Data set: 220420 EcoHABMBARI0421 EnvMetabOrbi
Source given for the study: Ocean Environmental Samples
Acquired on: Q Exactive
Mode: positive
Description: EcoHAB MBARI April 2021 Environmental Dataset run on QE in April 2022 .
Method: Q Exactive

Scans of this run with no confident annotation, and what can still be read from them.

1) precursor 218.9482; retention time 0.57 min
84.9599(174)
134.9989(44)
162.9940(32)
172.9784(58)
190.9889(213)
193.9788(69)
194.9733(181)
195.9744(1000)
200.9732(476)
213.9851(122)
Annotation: Likely inorganic or metal-containing ion.

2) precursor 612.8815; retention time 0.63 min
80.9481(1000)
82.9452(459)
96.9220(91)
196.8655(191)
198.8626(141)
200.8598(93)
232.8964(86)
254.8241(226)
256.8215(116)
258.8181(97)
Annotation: Likely inorganic or metal-containing ion.

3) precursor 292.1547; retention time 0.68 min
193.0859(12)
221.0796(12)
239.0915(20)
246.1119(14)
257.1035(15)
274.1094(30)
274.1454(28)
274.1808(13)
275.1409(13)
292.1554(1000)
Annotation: Tentative composition C16H22NO4+.
Annotated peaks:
  193.0859: C11H13O3+ (C5H9NO lost)
  246.1119: C14H16NO3+ (C2H6O lost)
  292.1554: C16H22NO4+ (precursor)
Candidates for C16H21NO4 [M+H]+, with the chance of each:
  4-cyano-4-(3,4-dimethoxyphenyl)-5-methylhexanoic acid, COc1ccc(C(C#N)(CCC(=O)O)C(C)C)cc1OC: 29%
  CCN(CC)c1ccc2c(c1)OC(=O)C(CC(=O)O)C2C: 4%
  not listed: 67%

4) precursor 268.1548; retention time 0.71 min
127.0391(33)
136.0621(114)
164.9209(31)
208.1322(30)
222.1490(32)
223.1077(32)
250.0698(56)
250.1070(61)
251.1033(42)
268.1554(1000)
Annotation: Tentative composition C14H22NO4+. The call may need more than this one scan.

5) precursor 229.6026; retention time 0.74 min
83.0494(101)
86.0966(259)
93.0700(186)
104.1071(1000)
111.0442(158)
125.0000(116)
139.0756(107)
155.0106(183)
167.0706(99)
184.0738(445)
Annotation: Not annotated.

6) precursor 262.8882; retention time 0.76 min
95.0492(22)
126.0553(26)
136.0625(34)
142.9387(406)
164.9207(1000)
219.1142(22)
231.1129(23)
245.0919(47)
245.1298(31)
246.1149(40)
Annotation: Likely inorganic or metal-containing ion.

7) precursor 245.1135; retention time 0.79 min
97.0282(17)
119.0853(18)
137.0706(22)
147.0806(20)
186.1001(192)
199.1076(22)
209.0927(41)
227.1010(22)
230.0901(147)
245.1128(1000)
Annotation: [M+H]+ of C10H16N2O5, probably Palythine, COC1=C(NCC(=O)O)CC(O)(CO)CC1=N.
Annotated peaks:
  97.0282: C5H5O2+
  119.0853: C9H11+
  137.0706: C7H9N2O+
  199.1076: C9H15N2O3+ (CH2O2 lost)
  209.0927: C10H13N2O3+ (2 H2O lost)
  230.0901: C9H14N2O5+•
  245.1128: C10H17N2O5+ (precursor)
Candidates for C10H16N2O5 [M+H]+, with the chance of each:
  Palythine, COC1=C(NCC(=O)O)CC(O)(CO)CC1=N: 74%
  not listed: 26%

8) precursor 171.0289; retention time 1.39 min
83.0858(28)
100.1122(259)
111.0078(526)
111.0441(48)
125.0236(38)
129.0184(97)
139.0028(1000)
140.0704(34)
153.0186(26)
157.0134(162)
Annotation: Ion C7H7O5+, likely [M+H]+ of C7H6O5; structure open.
Annotated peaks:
  111.0078: C5H3O3+ (C2H4O2 lost)
  129.0184: C5H5O4+ (C2H2O lost)
  157.0134: C6H5O5+ (CH2 lost)
Candidates, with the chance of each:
  methyl 2-(2,5-dioxofuran-3-yl)acetate, COC(=O)CC1=CC(=O)OC1=O as [M+H]+: 5%
  2-hydroxy-2-(2-methoxy-2-oxoethyl)butanedioic acid, COC(=O)CC(O)(CC(=O)O)C(=O)O as [M+H-2H2O]+: 4%
  methyl (2E)-2-(4-hydroxy-5-oxofuran-2-ylidene)acetate, COC(=O)C=C1C=C(O)C(=O)O1 as [M+H]+: 4%
  not listed: 87%
